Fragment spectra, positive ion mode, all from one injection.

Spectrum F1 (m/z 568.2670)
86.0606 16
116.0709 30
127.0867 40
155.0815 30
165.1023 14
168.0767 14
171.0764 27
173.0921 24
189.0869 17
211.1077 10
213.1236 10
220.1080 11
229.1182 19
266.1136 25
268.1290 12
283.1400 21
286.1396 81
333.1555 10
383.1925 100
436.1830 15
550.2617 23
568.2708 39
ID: Low-mass fragments fit 173.0921 C7H13N2O3+, 171.0764 C7H11N2O3+, 168.0767 C7H10N3O2+, 116.0709 C5H10NO2+, 86.0606 C4H8NO+. Observed at 1.1 min.

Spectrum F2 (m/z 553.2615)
86.0606 12 C4H8NO+
127.0867 90 C6H11N2O+
132.0656 13 C5H10NO3+
155.0815 48 C7H11N2O2+
171.0764 18 C7H11N2O3+
228.0979 5 C9H14N3O4+
229.1183 100 C10H17N2O4+
250.1186 13 C12H16N3O3+
268.1290 14 C12H18N3O4+
286.1394 6 C12H20N3O5+
325.1506 13
399.1873 18 C17H27N4O7+
422.2032 15 C19H28N5O6+
496.2402 8 C22H34N5O8+ (C2H3NO lost)
553.2619 50 C24H37N6O9+ precursor
ID: [M+H]+ of C24H36N6O9; a weak lead is NCC(=O)N1CCCC1C(=O)N1CC(O)CC1C(=O)NCC(=O)N1CCCC1C(=O)N1CC(O)CC1C(=O)O or something close to it. Likely class: Carboxylic acids and derivatives. Observed at 1.1 min.
Candidates for C24H36N6O9 [M+H]+, with the chance of each: NCC(=O)N1CCCC1C(=O)N1CC(O)CC1C(=O)NCC(=O)N1CCCC1C(=O)N1CC(O)CC1C(=O)O 55%; other 45%

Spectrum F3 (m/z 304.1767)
98.0604 10 C5H8NO+
120.0809 5 C8H10N+
200.1069 6 C13H14NO+
217.1335 31 C13H17N2O+ (C2H5N3O lost)
244.1442 7 C14H18N3O+ (CH4N2O lost)
245.1283 100 C14H17N2O2+ (CH5N3 lost)
287.1501 17 C15H19N4O2+ (NH3 lost)
304.1765 96 C15H22N5O2+ precursor
ID: [M+H]+ of C15H21N5O2; a weak lead is N=C(N)NCCCC1NC(=O)C(Cc2ccccc2)NC1=O or something close to it. Likely class: Carboxylic acids and derivatives. Observed at 1.1 min.
Candidates for C15H21N5O2 [M+H]+, with the chance of each: N=C(N)NCCCC1NC(=O)C(Cc2ccccc2)NC1=O 58%; other 42%

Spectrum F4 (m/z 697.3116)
86.0606 8 C4H8NO+
116.0708 4 C5H10NO2+
127.0867 29 C6H11N2O+
155.0815 27 C7H11N2O2+
171.0763 4 C7H11N2O3+
189.0870 59 C7H13N2O4+
211.1077 4 C10H15N2O3+
226.1186 6 C10H16N3O3+
266.1135 14 C12H16N3O4+
284.1238 4 C12H18N3O5+
286.1396 100 C12H20N3O5+
309.1555 8
337.1506 7
343.1611 11
394.1720 12
511.2509 7
697.3154 20 C29H45N8O12+ precursor
ID: Best ion formula, uncertain: C29H45N8O12+. Observed at 1.1 min.

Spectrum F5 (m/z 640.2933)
86.0606 9 C4H8NO+
116.0709 5 C5H10NO2+
127.0868 19 C6H11N2O+
132.0656 15 C5H10NO3+
155.0815 21 C7H11N2O2+
171.0764 11 C7H11N2O3+
211.1076 5 C10H15N2O3+
229.1183 100 C10H17N2O4+
242.1133 4 C10H16N3O4+
266.1134 7 C12H16N3O4+
268.1294 8
286.1396 14 C12H20N3O5+
337.1502 5
383.1928 5
394.1719 9
399.1847 10
412.1818 7
496.2402 44 C22H34N5O8+
509.2359 6
640.2957 18 C27H42N7O11+ precursor
ID: Likely formula C27H41N7O11 ([M+H]+, ion C27H42N7O11+). Observed at 1.1 min.

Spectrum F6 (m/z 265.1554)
100.0759 21 C5H10NO+
120.0807 100 C8H10N+
166.0860 60 C9H12NO2+ (C5H9NO lost)
ID: [M+H]+ of C14H20N2O3; a weak lead is 2-(5-aminopentanoylamino)-3-phenylpropanoic acid, NCCCCC(=O)NC(Cc1ccccc1)C(=O)O or something close to it. Likely class: Carboxylic acids and derivatives. Observed at 1.2 min.
Candidates for C14H20N2O3 [M+H]+, with the chance of each: 2-(5-aminopentanoylamino)-3-phenylpropanoic acid, NCCCCC(=O)NC(Cc1ccccc1)C(=O)O 17%; 2-(4-aminopentanoylamino)-3-phenylpropanoic acid, CC(N)CCC(=O)NC(Cc1ccccc1)C(=O)O 11%; 2-[(4-amino-2-methylbutanoyl)amino]-3-phenylpropanoic acid, CC(CCN)C(=O)NC(Cc1ccccc1)C(=O)O 4%; other 68%

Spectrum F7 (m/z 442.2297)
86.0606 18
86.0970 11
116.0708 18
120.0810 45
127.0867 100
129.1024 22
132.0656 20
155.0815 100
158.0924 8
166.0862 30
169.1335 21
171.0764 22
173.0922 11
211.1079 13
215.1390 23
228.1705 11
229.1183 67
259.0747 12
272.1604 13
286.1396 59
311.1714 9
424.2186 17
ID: Candidate ion formulas, none certain: C19H32N5O7+, score 0.38. Precursor loses H2O to 424.2186. Low-mass fragments fit 173.0922 C7H13N2O3+, 171.0764 C7H11N2O3+, 158.0924 C6H12N3O2+, 132.0656 C5H10NO3+, 120.0810 C8H10N+, 116.0708 C5H10NO2+, 86.0970 C5H12N+, 86.0606 C4H8NO+. Commonly read as 120.0810 (phenylalanine immonium), though other structures fit. Observed at 1.2 min.

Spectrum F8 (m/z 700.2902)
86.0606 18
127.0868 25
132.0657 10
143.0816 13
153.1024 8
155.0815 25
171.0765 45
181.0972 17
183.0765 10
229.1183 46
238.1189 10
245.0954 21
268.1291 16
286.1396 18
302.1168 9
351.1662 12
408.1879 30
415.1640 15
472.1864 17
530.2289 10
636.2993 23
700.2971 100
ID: Low-mass fragments fit 171.0765 C7H11N2O3+, 143.0816 C6H11N2O2+, 132.0657 C5H10NO3+, 127.0868 C6H11N2O+, 86.0606 C4H8NO+. Observed at 1.2 min.

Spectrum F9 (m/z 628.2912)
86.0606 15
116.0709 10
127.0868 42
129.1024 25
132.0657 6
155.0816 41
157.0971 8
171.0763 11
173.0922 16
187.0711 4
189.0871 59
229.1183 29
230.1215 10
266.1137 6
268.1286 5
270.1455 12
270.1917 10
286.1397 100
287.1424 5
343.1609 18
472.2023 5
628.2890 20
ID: Low-mass fragments fit 173.0922 C7H13N2O3+, 171.0763 C7H11N2O3+, 132.0657 C5H10NO3+, 129.1024 C6H13N2O+, 127.0868 C6H11N2O+, 116.0709 C5H10NO2+, 86.0606 C4H8NO+. Observed at 1.2 min.

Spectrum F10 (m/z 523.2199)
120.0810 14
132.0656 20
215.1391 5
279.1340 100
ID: Low-mass fragments fit 132.0656 C5H10NO3+, 120.0810 C8H10N+. Observed at 1.2 min.

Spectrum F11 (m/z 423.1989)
84.0813 5 C5H10N+
110.0716 20 C5H8N3+
129.1023 5 C6H13N2O+
189.0770 10
190.0611 19 C9H8N3O2+
193.0720 6 C8H9N4O2+
207.0877 10
217.0720 18
218.0560 6 C10H8N3O3+
235.0825 100 C10H11N4O3+
264.1090 6 C11H14N5O3+
292.1039 44 C12H14N5O4+
310.1144 9 C12H16N5O5+
377.1930 6 C17H25N6O4+ (CH2O2 lost)
405.1876 12 C18H25N6O5+ (H2O lost)
423.1982 55 C18H27N6O6+ precursor
ID: Best ion formula, uncertain: C18H27N6O6+. Observed at 1.2 min.

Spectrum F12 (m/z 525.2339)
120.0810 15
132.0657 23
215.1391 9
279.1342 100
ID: Low-mass fragments fit 132.0657 C5H10NO3+, 120.0810 C8H10N+. Commonly read as 120.0810 (phenylalanine immonium), though other structures fit. Observed at 1.3 min.

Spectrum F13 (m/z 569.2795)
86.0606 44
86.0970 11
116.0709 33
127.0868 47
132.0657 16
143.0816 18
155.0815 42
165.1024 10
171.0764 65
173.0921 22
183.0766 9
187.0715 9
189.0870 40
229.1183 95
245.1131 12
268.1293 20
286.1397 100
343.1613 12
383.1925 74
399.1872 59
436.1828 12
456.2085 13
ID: Candidate ion formulas, none certain: C21H41N6O12+, score 0.09. Low-mass fragments fit 173.0921 C7H13N2O3+, 171.0764 C7H11N2O3+, 143.0816 C6H11N2O2+, 132.0657 C5H10NO3+, 127.0868 C6H11N2O+, 116.0709 C5H10NO2+, 86.0970 C5H12N+, 86.0606 C4H8NO+. Observed at 1.3 min.

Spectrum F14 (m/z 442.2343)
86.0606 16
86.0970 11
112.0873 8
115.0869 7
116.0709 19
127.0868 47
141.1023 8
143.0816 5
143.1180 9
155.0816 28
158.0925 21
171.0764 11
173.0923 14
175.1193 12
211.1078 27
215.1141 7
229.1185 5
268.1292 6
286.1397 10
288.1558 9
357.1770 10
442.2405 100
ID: Candidate ion formulas, none certain: C24H32N3O5+, score 0.81. The first would be C24H31N3O5 as [M+H]+. Under C24H32N3O5+: main product ions: 288.1558 C12H22N3O5+, 286.1397 C12H20N3O5+, 268.1292 C12H18N3O4+, 229.1185 C10H17N2O4+, 211.1078 C10H15N2O3+, 173.0923 C7H13N2O3+, 171.0764 C7H11N2O3+, 158.0925 C6H12N3O2+, 155.0816 C7H11N2O2+, 143.1180 C7H15N2O+, 143.0816 C6H11N2O2+, 141.1023 C7H13N2O+, 127.0868 C6H11N2O+, 116.0709 C5H10NO2+, 115.0869 C5H11N2O+, 112.0873 C5H10N3+, 86.0970 C5H12N+, 86.0606 C4H8NO+. Observed at 1.3 min.

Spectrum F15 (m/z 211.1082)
84.0812 2 C5H10N+
86.0605 7 C4H8NO+
86.0969 13 C5H12N+
98.0604 6 C5H8NO+
110.0714 1
114.0552 9 C5H8NO2+ (C5H7NO lost)
114.0915 5 C6H12NO+ (C4H3NO2 lost)
127.0865 1 C6H11N2O+ (C4H4O2 lost)
137.1071 1 C8H13N2+ (C2H2O3 lost)
138.1276 6
153.0657 4 C7H9N2O2+ (C3H6O lost)
154.0736 2 C7H10N2O2+•
155.1541 4
165.1022 14 C9H13N2O+ (CH2O2 lost)
166.1224 2
183.1491 14
193.0970 3 C10H13N2O2+ (H2O lost)
193.1328 1
194.1175 2
194.1366 1
211.1081 100 C10H15N2O3+ precursor
ID: Likely formula C10H14N2O3 ([M+H]+, ion C10H15N2O3+). Likely class: Carboxylic acids and derivatives. Observed at 1.3 min.
Candidates for C10H14N2O3 [M+H]+, with the chance of each: Cyclic-Pro-hyp, O=C1C2CC(O)CN2C(=O)C2CCCN12 22%; Pelopurin A, O=C1C2CCCN2C(=O)C2(O)CCCN12 4%; other 74%

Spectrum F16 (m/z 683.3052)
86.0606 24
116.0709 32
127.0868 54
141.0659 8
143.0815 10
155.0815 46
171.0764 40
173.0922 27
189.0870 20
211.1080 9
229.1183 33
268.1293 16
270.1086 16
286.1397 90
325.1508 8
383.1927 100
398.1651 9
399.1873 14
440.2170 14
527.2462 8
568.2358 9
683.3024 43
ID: Low-mass fragments fit 173.0922 C7H13N2O3+, 171.0764 C7H11N2O3+, 143.0815 C6H11N2O2+, 141.0659 C6H9N2O2+, 127.0868 C6H11N2O+, 116.0709 C5H10NO2+, 86.0606 C4H8NO+. Observed at 1.4 min.

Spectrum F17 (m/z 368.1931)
86.0970 25 C5H12N+
110.0716 100 C5H8N3+
156.0768 74 C6H10N3O2+
192.0767 5 C9H10N3O2+
209.1031 6 C9H13N4O2+
210.0874 4 C9H12N3O3+
220.0717 6 C10H10N3O3+
237.0982 17 C10H13N4O3+
269.1605 9 C12H21N4O3+ (C4H5NO2 lost)
333.1555 5 C16H21N4O4+ (H2O + NH3 lost)
350.1817 4 C16H24N5O4+ (H2O lost)
351.1661 11 C16H23N4O5+ (NH3 lost)
368.1922 23 C16H26N5O5+ precursor
ID: Likely formula C16H25N5O5 ([M+H]+, ion C16H26N5O5+). Observed at 1.4 min.

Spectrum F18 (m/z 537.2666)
86.0606 10 C4H8NO+
116.0709 14 C5H10NO2+
127.0868 76 C6H11N2O+
155.0815 42 C7H11N2O2+
171.0764 15 C7H11N2O3+
213.1235 100 C10H17N2O3+
250.1187 13 C12H16N3O3+
268.1292 15 C12H18N3O4+
325.1506 12 C14H21N4O5+
383.1925 20 C17H27N4O6+
422.2033 16 C19H28N5O6+
480.2454 7 C22H34N5O7+ (C2H3NO lost)
519.2558 4 C24H35N6O7+ (H2O lost)
537.2669 51 C24H37N6O8+ precursor
ID: Likely formula C24H36N6O8 ([M+H]+, ion C24H37N6O8+). Likely class: Carboxylic acids and derivatives. Observed at 1.4 min.
Candidates for C24H36N6O8 [M+H]+, with the chance of each: NCC(=O)N1CCCC1C(=O)N1CC(O)CC1C(=O)NCC(=O)N1CCCC1C(=O)N1CC(O)CC1C=O 30%; other 70%

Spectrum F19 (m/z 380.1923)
84.0814 5 C5H10N+
86.0606 5 C4H8NO+
86.0970 10 C5H12N+
110.0716 68 C5H8N3+
156.0768 28 C6H10N3O2+
166.0618 7 C7H8N3O2+
176.0819 38 C9H10N3O+
204.0768 13 C10H10N3O2+
215.0928 5
221.1033 94 C10H13N4O2+
249.0982 100 C11H13N4O3+
267.1088 11 C11H15N4O4+
269.1610 4 C12H21N4O3+
362.1815 5 C17H24N5O4+ (H2O lost)
380.1938 59 C17H26N5O5+ precursor
ID: Likely formula C17H25N5O5 ([M+H]+, ion C17H26N5O5+). Observed at 1.5 min.

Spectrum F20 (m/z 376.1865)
82.0657 8 C5H8N+
84.0814 44 C5H10N+
107.0495 9 C7H7O+
120.0810 24 C8H10N+
129.1024 6 C6H13N2O+
132.0657 13 C5H10NO3+
136.0759 6 C8H10NO+
150.0914 10 C9H12NO+
166.0863 13 C9H12NO2+
167.1179 24 C9H15N2O+
195.1129 24 C10H15N2O2+
202.0863 100 C12H12NO2+
213.1234 10 C10H17N2O3+
217.1336 34 C13H17N2O+
230.0814 6 C13H12NO3+
233.1288 5 C13H17N2O2+
245.1283 15 C14H17N2O2+
279.1346 8 C14H19N2O4+ (C5H7NO lost)
330.1818 5 C18H24N3O3+ (CH2O2 lost)
358.1769 5 C19H24N3O4+ (H2O lost)
359.1602 8 C19H23N2O5+ (NH3 lost)
376.1874 68 C19H26N3O5+ precursor
ID: Best ion formula, uncertain: C19H26N3O5+. Observed at 1.5 min.

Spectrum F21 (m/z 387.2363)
86.0970 23 C5H12N+
95.0609 5 C5H7N2+
100.0397 10 C4H6NO2+
112.0872 8 C5H10N3+
115.0869 6 C5H11N2O+
116.0709 7 C5H10NO2+
158.0924 7 C6H12N3O2+
165.1023 9 C9H13N2O+
173.0922 4 C7H13N2O3+
175.1190 28 C6H15N4O2+
176.0818 5 C9H10N3O+
187.1080 3 C8H15N2O3+
193.0973 43 C10H13N2O2+
196.1083 4 C9H14N3O2+
197.0921 7 C9H13N2O3+
213.1233 4 C10H17N2O3+
222.0874 15
240.0978 5 C10H14N3O4+
256.1404 7 C10H18N5O3+
271.1765 7 C12H23N4O3+
274.1510 58 C10H20N5O4+
387.2352 100 C16H31N6O5+ precursor
ID: Likely formula C16H30N6O5 ([M+H]+, ion C16H31N6O5+). Observed at 1.5 min.

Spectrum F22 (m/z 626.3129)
86.0606 25 C4H8NO+
127.0867 29 C6H11N2O+
132.0657 8 C5H10NO3+
143.0816 12 C6H11N2O2+
143.1179 5 C7H15N2O+
155.0815 28 C7H11N2O2+
169.1335 9 C9H17N2O+
171.0764 45 C7H11N2O3+
189.0870 50 C7H13N2O4+
203.1026 8 C8H15N2O4+
211.1077 5 C10H15N2O3+
229.1183 47 C10H17N2O4+
268.1292 13
286.1396 100 C12H20N3O5+
302.1346 7
373.1720 6 C15H25N4O7+
380.1916 4
383.1928 9
399.1843 5 C12H27N6O9+
456.2088 59 C19H30N5O8+
470.2245 20 C20H32N5O8+
626.3149 17 C27H44N7O10+ precursor
ID: Likely formula C27H43N7O10 ([M+H]+, ion C27H44N7O10+). Observed at 1.5 min.

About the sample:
Source: Alteromonas
MS platform: Q Exactive
Genotype: wild type
Extract: PPL SPE, not acidified
Medium: iron-supplemented medium
Study: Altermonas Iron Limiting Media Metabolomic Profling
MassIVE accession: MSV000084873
